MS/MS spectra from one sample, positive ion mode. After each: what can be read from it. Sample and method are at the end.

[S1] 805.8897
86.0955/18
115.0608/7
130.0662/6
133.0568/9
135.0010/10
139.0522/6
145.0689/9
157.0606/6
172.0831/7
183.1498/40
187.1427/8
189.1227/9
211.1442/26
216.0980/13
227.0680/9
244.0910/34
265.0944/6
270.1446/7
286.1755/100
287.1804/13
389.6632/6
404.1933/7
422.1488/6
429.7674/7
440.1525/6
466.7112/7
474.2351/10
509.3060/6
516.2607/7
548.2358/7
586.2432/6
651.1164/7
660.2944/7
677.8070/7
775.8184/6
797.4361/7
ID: Fragments with one fitting formula: 130.0662 C9H8N+, 86.0955 C5H12N+. Formula: undetermined. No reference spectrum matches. tR 3.7 min.

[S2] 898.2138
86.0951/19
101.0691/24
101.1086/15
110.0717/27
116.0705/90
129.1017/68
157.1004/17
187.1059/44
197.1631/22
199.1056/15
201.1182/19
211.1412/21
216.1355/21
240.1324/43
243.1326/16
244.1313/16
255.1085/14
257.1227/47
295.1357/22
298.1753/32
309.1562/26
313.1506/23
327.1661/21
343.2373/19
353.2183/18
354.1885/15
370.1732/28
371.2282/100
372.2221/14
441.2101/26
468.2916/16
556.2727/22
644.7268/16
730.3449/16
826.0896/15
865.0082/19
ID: Fragments with one fitting formula: 116.0705 C5H10NO2+, 101.1086 C5H13N2+, 86.0951 C5H12N+. Formula: undetermined. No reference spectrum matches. tR 3.4 min.

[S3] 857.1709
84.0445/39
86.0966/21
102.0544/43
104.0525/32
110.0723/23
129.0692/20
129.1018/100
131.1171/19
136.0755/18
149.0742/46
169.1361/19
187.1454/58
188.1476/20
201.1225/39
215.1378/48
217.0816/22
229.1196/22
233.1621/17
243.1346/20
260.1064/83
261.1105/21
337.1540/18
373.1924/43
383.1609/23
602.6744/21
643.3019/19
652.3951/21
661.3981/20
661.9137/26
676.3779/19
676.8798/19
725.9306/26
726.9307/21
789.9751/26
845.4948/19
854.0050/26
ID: Fragments with one fitting formula: 102.0544 C4H8NO2+, 86.0966 C5H12N+. Formula: undetermined. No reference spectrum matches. tR 4.1 min.

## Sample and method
Source: Homo sapiens
MS platform: maXis
Material: breast milk
Method: RPLC positive mode, maXis impact HD
Project: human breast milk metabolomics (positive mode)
Keywords: breast milk, prenatal, drugs
